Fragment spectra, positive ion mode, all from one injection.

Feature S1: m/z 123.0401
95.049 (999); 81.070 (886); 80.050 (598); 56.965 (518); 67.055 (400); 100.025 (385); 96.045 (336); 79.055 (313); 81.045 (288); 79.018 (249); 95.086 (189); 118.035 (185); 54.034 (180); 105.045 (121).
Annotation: Small ions: 54.034 C3H4N+. Eluted at 0.3 min.

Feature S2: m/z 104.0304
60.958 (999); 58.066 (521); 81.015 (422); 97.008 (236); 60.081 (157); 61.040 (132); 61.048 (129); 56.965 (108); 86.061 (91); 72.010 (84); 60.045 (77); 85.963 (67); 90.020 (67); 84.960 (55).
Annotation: Not annotated. Eluted at 1.3 min.

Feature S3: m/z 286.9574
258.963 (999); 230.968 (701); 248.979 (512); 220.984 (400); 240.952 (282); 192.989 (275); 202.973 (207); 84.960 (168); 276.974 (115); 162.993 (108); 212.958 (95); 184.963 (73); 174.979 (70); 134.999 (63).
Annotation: Likely inorganic or metal-containing ion. (p = 0.80). Eluted at 1.5 min.

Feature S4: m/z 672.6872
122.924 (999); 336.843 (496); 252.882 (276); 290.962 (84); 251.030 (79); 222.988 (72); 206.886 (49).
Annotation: Likely inorganic or metal-containing ion. (p = 0.80). Eluted at 1.8 min.

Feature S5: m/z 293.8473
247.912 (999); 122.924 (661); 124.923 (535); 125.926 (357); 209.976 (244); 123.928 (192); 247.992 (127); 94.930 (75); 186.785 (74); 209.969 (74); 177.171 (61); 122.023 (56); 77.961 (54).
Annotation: Likely inorganic or metal-containing ion. (p = 0.80). Eluted at 1.8 min.

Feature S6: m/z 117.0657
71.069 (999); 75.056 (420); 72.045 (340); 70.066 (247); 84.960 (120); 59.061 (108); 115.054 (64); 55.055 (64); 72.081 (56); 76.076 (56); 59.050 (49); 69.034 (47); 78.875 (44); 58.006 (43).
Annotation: Ion C4H9N2O2+, likely [M+H]+ of C4H8N2O2; structure open. Eluted at 2.2 min.

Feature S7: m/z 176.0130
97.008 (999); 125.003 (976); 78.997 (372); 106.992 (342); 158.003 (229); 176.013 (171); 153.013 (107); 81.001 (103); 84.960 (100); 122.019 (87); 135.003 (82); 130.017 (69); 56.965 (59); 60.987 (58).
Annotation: Mass differences fit H2O to 158.003. Eluted at 3.1 min.

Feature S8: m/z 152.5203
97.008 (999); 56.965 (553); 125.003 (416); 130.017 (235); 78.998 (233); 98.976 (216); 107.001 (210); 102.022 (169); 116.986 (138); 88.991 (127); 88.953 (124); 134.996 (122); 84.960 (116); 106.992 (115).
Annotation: Unassigned. Eluted at 3.2 min.

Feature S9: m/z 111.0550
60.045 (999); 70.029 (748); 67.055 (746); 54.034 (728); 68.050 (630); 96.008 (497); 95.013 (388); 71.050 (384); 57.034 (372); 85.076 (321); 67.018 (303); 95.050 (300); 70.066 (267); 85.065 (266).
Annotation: The ion is C5H7N2O+. Eluted at 3.5 min.

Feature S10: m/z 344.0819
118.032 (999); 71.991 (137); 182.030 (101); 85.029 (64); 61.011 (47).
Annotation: [M+H]+ of C11H21NO7S2; best candidate, uncertain: desulfoglucoiberin, C[S+]([O-])CCCC(=NO)SC1OC(CO)C(O)C(O)C1O. Class: Organooxygen compounds. (p = 0.66). Eluted at 3.6 min.
Fragment ions: m/z 61.011 C2H5S+; m/z 71.991 C2H2NS+; m/z 85.029 C4H5O2+; m/z 118.032 C4H8NOS+
Chance of each structure for C11H21NO7S2 [M+H]+: desulfoglucoiberin, C[S+]([O-])CCCC(=NO)SC1OC(CO)C(O)C(O)C1O: 66%; not listed: 34%

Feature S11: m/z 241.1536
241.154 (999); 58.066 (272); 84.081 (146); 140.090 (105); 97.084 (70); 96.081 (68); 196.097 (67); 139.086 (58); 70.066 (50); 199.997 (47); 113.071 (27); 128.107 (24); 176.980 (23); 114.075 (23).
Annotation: Tentative composition C12H21N2O3+. A better scan would help confirm this. (p = 0.82). Eluted at 4.3 min.
Fragment ions: m/z 58.066 C3H8N+; m/z 70.066 C4H8N+; m/z 84.081 C5H10N+; m/z 96.081 C6H10N+; m/z 113.071 C5H9N2O+; m/z 128.107 C7H14NO+; m/z 139.086 C7H11N2O+; m/z 196.097 C10H14NO3+; m/z 241.154 C12H21N2O3+ precursor

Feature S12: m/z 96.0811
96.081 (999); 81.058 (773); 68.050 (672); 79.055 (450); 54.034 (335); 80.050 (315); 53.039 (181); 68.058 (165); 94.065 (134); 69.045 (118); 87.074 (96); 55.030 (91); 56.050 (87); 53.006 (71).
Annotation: Ion C6H10N+, likely [M+H]+ of C6H9N; structure open. (p = 0.82). Eluted at 4.4 min.
Fragment ions: m/z 53.039 C4H5+; m/z 54.034 C3H4N+; m/z 56.050 C3H6N+; m/z 68.050 C4H6N+; m/z 79.055 C6H7+; m/z 80.050 C5H6N+; m/z 96.081 C6H10N+ precursor
Chance of each structure for C6H9N [M+H]+: 2,5-Dimethyl-1H-pyrrole, Cc1ccc(C)[nH]1: 16%; not listed: 84%

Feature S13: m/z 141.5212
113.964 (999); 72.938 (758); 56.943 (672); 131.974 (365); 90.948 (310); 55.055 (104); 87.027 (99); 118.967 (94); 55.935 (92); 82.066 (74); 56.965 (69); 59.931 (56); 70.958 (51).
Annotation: Likely inorganic or metal-containing ion. (p = 0.80). Eluted at 4.4 min.

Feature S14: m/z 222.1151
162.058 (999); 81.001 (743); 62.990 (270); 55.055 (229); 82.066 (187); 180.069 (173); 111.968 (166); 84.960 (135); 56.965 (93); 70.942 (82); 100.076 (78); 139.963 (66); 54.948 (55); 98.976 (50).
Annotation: Tentative composition C9H20NO3S+. (p = 0.51). Eluted at 4.6 min.
Fragment ions: m/z 55.055 C4H7+; m/z 62.990 CH3OS+; m/z 81.001 CH5O2S+; m/z 82.066 C5H8N+; m/z 100.076 C5H10NO+; m/z 162.058 C6H12NO2S+; m/z 180.069 C6H14NO3S+

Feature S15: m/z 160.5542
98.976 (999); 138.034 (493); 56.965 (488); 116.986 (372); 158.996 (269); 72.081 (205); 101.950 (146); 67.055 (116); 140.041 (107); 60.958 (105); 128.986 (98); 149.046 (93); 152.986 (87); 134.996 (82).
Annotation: Unassigned. Eluted at 4.8 min.

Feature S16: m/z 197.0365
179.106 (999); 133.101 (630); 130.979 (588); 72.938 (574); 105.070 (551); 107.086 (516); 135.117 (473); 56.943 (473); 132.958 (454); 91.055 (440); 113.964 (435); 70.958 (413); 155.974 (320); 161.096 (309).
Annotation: Probably not a sample metabolite as such: iron adduct ion, FeC7H13N2O+. (p = 0.94). Eluted at 4.8 min.

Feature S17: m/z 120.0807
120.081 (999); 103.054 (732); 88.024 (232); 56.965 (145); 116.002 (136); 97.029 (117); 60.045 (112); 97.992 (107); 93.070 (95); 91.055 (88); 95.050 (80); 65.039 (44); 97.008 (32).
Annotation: The ion is C8H10N+. A better scan would help confirm this. Eluted at 5.0 min.

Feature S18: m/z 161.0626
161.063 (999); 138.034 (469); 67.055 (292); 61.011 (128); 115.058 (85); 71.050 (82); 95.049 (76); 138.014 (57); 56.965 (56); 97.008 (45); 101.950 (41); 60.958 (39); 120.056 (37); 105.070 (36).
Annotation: Tentative composition C7H13O2S+. (p = 0.59). Eluted at 5.0 min.
Fragment ions: m/z 61.011 C2H5S+; m/z 67.055 C5H7+; m/z 71.050 C4H7O+; m/z 95.049 C6H7O+; m/z 115.058 C6H11S+; m/z 161.063 C7H13O2S+ precursor

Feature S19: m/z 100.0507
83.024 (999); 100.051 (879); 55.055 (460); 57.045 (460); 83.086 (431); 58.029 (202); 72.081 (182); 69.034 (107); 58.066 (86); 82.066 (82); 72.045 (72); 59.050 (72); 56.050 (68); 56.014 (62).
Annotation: Tentative composition C3H6N3O+. (p = 0.80). Eluted at 5.1 min.
Fragment ions: m/z 56.014 C2H2NO+; m/z 57.045 C2H5N2+; m/z 58.029 C2H4NO+; m/z 83.024 C3H3N2O+; m/z 100.051 C3H6N3O+ precursor

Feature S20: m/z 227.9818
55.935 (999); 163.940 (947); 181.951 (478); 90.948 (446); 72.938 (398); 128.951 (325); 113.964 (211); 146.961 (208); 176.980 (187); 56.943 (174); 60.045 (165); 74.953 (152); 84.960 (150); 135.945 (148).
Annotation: Likely inorganic or metal-containing ion. (p = 0.80). Eluted at 5.2 min.

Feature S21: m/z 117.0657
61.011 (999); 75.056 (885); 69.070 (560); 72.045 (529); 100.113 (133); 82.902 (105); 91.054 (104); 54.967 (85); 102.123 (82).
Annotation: Mass differences fit C2H2O to 75.056, CH3NO to 72.045. Small ions: 75.056 C2H7N2O+, 72.045 C3H6NO+. Eluted at 5.3 min.

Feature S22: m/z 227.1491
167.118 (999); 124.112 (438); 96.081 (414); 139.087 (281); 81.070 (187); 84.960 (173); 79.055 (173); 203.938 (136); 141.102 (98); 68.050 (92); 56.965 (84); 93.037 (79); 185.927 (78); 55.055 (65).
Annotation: Tentative formulas, best first: C10H19N4O2+ (score 0.16, explains 78%). Small ions: 124.112 C8H14N+, 96.081 C6H10N+, 68.050 C4H6N+. Eluted at 5.3 min.

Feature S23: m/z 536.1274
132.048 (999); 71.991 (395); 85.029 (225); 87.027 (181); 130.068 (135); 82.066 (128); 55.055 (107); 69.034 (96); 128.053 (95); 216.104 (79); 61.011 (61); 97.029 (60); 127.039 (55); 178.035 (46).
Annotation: Ion C18H34NO11S3+, likely [M+H]+ of C18H33NO11S3; structure open. Class: Organooxygen compounds. (p = 0.70). Eluted at 5.8 min.
Fragment ions: m/z 55.055 C4H7+; m/z 61.011 C2H5S+; m/z 69.034 C4H5O+; m/z 71.991 C2H2NS+; m/z 82.066 C5H8N+; m/z 85.029 C4H5O2+; m/z 87.027 C4H7S+; m/z 97.029 C5H5O2+; m/z 127.039 C6H7O3+; m/z 128.053 C6H10NS+; m/z 130.068 C6H12NS+; m/z 132.048 C5H10NOS+

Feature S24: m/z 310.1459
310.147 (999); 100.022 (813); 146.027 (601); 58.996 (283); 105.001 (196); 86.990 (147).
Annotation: Tentative formulas, best first: C16H24NO3S+ (score 0.90, explains 73%). The first would be C16H23NO3S as [M+H]+. If C16H24NO3S+: fragment formulas: 146.027 C5H8NO2S+, 105.001 C3H5O2S+, 100.022 C4H6NS+, 86.990 C3H3OS+, 58.996 C2H3S+. Eluted at 5.8 min.

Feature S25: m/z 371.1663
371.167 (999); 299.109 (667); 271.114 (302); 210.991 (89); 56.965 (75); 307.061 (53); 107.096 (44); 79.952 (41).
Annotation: Tentative formulas, best first: C22H27O3S+ (score 0.55, explains 53%). The first would be C22H26O3S as [M+H]+. If C22H27O3S+: fragment formulas: 299.109 C18H19O2S+, 271.114 C17H19OS+. Eluted at 5.9 min.

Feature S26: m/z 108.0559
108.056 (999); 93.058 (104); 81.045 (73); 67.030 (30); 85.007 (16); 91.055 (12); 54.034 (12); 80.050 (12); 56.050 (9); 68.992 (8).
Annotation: Ion C5H6N3+, likely [M+H]+ of C5H5N3; structure open. Eluted at 6.0 min.

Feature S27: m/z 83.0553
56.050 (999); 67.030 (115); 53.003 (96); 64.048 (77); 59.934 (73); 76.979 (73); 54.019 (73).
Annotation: Unknown. Eluted at 6.1 min.

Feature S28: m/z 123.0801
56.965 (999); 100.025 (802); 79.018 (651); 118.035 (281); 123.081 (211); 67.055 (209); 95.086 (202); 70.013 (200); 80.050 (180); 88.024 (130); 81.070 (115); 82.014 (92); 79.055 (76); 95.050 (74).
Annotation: Ion C8H11O+, likely [M+H]+ of C8H10O; structure open. Some main peaks are unassigned, so the spectrum may be mixed. Eluted at 6.4 min.

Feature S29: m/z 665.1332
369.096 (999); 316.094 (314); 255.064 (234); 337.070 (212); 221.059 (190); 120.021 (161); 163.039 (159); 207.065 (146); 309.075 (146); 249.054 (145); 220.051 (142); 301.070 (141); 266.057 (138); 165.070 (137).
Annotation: Tentative formulas, best first: C27H30NaO18+ (score 0.14, explains 100%). Eluted at 7.6 min.

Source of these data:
Sample origin: Arabidopsis thaliana
Acquired on: Q Exactive
Run details: material: leaves; genotype: wild type (Col); treatment: wounding; extract: methanol-water (1:1); time: 1 h after wounding; method: C18 reverse phase, positive ESI, Q Exactive; setting: ambient light
Project: Athaliana WT mutant 0-6h positive mode
